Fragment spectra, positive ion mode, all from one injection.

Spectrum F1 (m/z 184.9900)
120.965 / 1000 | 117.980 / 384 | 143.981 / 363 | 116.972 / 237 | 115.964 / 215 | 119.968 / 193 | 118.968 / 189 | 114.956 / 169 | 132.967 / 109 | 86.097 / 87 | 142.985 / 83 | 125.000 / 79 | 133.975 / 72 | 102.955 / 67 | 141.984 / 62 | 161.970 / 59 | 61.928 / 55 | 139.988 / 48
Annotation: Reads as inorganic or metal-containing ion. Elutes at 8.2 min.

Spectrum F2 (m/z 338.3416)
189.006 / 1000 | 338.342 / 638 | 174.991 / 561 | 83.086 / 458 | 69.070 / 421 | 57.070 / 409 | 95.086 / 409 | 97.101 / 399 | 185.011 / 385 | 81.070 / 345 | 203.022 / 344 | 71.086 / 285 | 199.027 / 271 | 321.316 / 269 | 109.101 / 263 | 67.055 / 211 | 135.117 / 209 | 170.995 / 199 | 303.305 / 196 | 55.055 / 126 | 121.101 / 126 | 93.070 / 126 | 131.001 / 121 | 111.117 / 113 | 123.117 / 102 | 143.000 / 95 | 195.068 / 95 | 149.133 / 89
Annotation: Composition C22H44NO+; not identified further. Likely class: Fatty Acyls. Elutes at 8.3 min.
Peaks: 338.342 = C22H44NO+ (precursor) | 321.316 = C22H41O+ loss of NH3 | 303.305 = C22H39+ loss of H2O + NH3 | 149.133 = C11H17+ loss of C11H27NO | 135.117 = C10H15+ | 123.117 = C9H15+ | 121.101 = C9H13+ | 111.117 = C8H15+ | 109.101 = C8H13+ | 97.101 = C7H13+ | 95.086 = C7H11+ | 93.070 = C7H9+ | 83.086 = C6H11+ | 81.070 = C6H9+ | 71.086 = C5H11+ | 69.070 = C5H9+ | 67.055 = C5H7+ | 57.070 = C4H9+ | 55.055 = C4H7+

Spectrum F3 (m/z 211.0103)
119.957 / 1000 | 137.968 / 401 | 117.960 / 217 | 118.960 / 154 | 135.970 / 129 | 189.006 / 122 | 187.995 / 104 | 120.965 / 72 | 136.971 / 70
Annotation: Reads as inorganic or metal-containing ion. Elutes at 8.3 min.

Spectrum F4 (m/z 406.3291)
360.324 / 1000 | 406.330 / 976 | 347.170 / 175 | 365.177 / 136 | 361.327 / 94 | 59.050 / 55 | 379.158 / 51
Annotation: Composition C23H45NNaO3+; not identified further. This scan alone may not settle the call. Elutes at 8.3 min.
Peaks: 406.330 = C23H45NNaO3+ (precursor) | 360.324 = C22H43NNaO+ loss of CH2O2 | 59.050 = C3H7O+
Ranked candidates for C23H45NO3 [M+Na]+: 21% Serinolamide A, CCCCCCCCCCCCCC=CCCC(=O)N(C)C(CO)COC | 79% something else

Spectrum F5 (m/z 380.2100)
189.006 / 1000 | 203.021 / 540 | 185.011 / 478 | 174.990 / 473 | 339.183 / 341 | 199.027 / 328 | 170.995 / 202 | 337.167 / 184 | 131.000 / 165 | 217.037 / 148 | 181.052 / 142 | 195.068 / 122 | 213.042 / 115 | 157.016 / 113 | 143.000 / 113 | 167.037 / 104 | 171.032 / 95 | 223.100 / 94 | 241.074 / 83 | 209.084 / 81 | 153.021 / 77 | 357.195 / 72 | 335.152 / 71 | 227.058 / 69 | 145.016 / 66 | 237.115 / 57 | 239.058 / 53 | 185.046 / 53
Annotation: Reads as metal adduct ion. Elutes at 8.3 min.

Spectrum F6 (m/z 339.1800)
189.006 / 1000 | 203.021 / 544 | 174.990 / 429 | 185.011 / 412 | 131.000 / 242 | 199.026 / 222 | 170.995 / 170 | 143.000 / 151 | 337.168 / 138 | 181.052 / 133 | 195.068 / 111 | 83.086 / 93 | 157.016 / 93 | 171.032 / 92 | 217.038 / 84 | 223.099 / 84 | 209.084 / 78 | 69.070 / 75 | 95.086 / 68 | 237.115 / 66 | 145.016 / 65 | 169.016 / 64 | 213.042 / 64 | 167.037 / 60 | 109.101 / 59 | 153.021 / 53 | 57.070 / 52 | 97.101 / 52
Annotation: Reads as metal adduct ion. Elutes at 8.3 min.

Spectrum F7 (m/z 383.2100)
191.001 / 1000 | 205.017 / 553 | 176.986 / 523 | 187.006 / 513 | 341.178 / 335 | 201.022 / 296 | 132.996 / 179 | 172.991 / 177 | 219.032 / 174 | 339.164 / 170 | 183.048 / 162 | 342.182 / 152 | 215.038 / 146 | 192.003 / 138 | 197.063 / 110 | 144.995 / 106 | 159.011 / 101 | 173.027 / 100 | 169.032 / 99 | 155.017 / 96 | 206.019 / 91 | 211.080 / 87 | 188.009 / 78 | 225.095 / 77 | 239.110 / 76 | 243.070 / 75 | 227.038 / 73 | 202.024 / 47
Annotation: Candidate ion formulas, none certain: C17H35O7S+ 0.57. If right, neutral C17H34O7S, [M+H]+. Under C17H35O7S+: peaks explained: 205.017 C7H9O5S+, 201.022 C8H9O4S+, 197.063 C10H13O2S+, 191.001 C6H7O5S+, 187.006 C7H7O4S+, 183.048 C9H11O2S+, 176.986 C5H5O5S+, 173.027 C7H9O3S+, 172.991 C6H5O4S+, 169.032 C8H9O2S+, 159.011 C6H7O3S+, 155.017 C7H7O2S+, 144.995 C5H5O3S+, 132.996 C4H5O3S+. Elutes at 8.3 min.

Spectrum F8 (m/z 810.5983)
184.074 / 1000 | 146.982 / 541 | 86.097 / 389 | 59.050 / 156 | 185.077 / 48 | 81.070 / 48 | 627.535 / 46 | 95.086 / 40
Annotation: Ion C46H85NO8P+, likely [M+H]+ of C46H84NO8P; structure open. Likely class: Glycerophospholipids. This scan alone may not settle the call. Elutes at 8.3 min.
Peaks: 627.535 = C41H71O4+ loss of C5H14NO4P | 184.074 = C5H15NO4P+ | 95.086 = C7H11+ | 86.097 = C5H12N+ | 81.070 = C6H9+ | 59.050 = C3H7O+

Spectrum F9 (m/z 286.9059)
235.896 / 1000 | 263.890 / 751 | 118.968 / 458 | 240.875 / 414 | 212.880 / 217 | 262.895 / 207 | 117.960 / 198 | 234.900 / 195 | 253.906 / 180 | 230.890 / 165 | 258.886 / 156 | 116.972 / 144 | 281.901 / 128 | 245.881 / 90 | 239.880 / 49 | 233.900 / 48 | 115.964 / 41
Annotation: Reads as inorganic or metal-containing ion. Elutes at 8.4 min.

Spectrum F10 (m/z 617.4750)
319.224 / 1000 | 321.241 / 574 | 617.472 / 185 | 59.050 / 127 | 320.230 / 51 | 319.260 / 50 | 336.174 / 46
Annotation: Ion C36H66NaO6+, likely [M+Na]+ of C36H66O6; structure open. Elutes at 8.4 min.
Peaks: 617.472 = C36H66NaO6+ (precursor) | 321.241 = C18H34NaO3+ | 319.260 = C19H36NaO2+ | 319.224 = C18H32NaO3+ | 59.050 = C3H7O+

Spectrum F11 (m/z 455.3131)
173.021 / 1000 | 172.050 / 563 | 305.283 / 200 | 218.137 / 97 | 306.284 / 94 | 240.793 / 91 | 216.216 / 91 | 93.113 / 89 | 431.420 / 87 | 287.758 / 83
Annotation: Tentative composition C27H44NaO4+. Elutes at 8.4 min.
Peaks: 173.021 = C8H6NaO3+ | 172.050 = C9H9NaO2+•

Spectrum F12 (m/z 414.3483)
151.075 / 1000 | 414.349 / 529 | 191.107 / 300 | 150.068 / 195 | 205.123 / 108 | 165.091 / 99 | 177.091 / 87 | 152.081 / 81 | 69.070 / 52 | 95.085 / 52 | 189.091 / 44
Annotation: By mass alone: 95.085 C7H11+, 69.070 C5H9+. Elutes at 8.4 min.

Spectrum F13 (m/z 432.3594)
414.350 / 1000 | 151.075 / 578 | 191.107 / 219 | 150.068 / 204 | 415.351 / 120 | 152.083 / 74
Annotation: Candidate ion formulas, none certain: C26H46N3O2+ 0.75. If right, neutral C26H45N3O2, [M+H]+. Under C26H46N3O2+: peaks explained: 414.350 C26H44N3O+, 191.107 C12H15O2+, 151.075 C9H11O2+. Losses from the precursor: H2O to 414.350. Elutes at 8.4 min.

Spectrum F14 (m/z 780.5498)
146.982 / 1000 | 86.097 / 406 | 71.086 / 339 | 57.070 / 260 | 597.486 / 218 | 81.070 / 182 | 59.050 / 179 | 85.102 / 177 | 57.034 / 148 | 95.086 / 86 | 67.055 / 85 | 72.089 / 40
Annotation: Ion C42H80NNaO8P+, likely [M+Na]+ of C42H80NO8P; structure open. Likely class: Glycerophospholipids. Elutes at 8.5 min.
Peaks: 146.982 = C2H5NaO4P+ | 95.086 = C7H11+ | 86.097 = C5H12N+ | 85.102 = C6H13+ | 81.070 = C6H9+ | 71.086 = C5H11+ | 67.055 = C5H7+ | 59.050 = C3H7O+ | 57.070 = C4H9+ | 57.034 = C3H5O+

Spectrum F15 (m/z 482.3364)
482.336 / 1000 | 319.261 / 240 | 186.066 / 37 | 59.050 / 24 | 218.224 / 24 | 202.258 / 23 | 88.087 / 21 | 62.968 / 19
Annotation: By mass alone: 88.087 C3H10N3+, 59.050 C3H7O+. Elutes at 8.5 min.

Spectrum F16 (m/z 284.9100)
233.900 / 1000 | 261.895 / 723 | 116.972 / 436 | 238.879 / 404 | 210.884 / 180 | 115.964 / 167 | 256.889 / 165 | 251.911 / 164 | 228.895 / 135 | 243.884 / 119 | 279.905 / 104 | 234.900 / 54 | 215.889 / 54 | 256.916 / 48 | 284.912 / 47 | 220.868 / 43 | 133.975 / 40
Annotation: Reads as inorganic or metal-containing ion. Elutes at 8.5 min.

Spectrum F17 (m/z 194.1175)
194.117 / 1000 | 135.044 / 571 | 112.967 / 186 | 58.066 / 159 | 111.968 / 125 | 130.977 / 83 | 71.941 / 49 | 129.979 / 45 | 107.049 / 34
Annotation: Ion C11H16NO2+, likely [M]+ of C11H16NO2; structure open. Elutes at 8.5 min.
Peaks: 194.117 = C11H16NO2+ (precursor) | 135.044 = C8H7O2+ loss of C3H9N | 107.049 = C7H7O+ loss of C4H9NO | 58.066 = C3H8N+ loss of C8H8O2
Ranked candidates for C11H16NO2 [M]+: 51% (4-carboxyphenyl)methyl-trimethylazanium, C[N+](C)(C)Cc1ccc(C(=O)O)cc1 | 49% something else

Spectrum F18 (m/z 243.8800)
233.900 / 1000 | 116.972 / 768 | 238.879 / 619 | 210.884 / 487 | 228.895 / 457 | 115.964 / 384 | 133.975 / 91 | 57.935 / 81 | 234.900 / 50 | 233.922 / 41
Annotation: Reads as inorganic or metal-containing ion. Elutes at 8.5 min.

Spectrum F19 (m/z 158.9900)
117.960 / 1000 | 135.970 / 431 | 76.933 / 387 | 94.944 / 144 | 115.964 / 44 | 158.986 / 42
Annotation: Reads as inorganic or metal-containing ion. Elutes at 8.6 min.

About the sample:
Organism: Mus musculus
Mass spectrometer: Q Exactive
Method: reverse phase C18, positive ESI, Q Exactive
Extract: methanol-water (1:1)
Dataset: ABX 3D Mouse Plates 1-16
Accession: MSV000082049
